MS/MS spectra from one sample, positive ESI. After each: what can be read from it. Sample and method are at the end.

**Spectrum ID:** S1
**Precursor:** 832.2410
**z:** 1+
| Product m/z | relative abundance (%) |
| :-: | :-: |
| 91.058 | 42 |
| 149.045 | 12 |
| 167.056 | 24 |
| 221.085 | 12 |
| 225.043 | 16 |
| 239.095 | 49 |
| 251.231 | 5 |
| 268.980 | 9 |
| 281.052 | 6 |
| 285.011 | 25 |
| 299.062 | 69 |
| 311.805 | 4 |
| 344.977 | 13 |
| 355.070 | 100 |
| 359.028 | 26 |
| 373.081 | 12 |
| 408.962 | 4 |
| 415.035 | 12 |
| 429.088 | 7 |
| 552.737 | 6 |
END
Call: Likely siloxane background ion. Confidence 0.95. RT 7.3 min.

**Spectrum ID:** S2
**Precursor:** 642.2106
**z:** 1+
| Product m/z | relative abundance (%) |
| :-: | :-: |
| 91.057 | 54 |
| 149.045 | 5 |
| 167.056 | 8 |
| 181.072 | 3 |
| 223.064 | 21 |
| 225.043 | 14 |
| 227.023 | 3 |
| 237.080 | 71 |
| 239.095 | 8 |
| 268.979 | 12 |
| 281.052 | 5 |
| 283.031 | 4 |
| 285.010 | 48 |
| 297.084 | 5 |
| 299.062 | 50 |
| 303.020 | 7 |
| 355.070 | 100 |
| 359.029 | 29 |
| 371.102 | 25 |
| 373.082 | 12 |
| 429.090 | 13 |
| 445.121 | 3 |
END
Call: Likely siloxane background ion. Confidence 0.95. RT 7.7 min.

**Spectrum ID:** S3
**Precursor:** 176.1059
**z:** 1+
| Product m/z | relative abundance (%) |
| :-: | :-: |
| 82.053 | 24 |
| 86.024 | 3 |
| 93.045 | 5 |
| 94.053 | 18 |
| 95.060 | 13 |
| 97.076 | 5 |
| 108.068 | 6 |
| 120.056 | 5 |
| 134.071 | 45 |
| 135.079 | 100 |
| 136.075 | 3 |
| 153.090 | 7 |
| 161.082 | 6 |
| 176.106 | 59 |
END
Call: Low-mass fragments fit 120.056 C6H6N3+. No confident formula. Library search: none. RT 7.3 min.

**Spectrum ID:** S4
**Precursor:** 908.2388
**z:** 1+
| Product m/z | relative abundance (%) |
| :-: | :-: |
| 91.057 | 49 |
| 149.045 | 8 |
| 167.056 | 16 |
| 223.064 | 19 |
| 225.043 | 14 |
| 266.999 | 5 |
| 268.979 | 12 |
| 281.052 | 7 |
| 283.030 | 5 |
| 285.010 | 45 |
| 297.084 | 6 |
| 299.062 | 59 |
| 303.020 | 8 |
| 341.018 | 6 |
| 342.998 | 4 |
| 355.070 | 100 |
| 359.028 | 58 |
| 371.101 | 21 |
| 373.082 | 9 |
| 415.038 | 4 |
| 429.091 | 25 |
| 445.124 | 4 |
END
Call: Likely siloxane background ion. Confidence 0.95. RT 8.1 min.

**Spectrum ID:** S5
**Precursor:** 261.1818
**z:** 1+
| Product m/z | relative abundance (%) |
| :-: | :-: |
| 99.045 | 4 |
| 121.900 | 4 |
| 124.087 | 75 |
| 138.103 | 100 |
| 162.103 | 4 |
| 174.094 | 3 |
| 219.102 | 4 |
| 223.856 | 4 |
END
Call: Best ion formula, uncertain: C13H21N6+. Confidence 0.53. RT 8.1 min.
Assigned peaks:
  m/z 124.087 C6H10N3+
  m/z 138.103 C7H12N3+

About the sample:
Mass spectrometer: Q Exactive
Study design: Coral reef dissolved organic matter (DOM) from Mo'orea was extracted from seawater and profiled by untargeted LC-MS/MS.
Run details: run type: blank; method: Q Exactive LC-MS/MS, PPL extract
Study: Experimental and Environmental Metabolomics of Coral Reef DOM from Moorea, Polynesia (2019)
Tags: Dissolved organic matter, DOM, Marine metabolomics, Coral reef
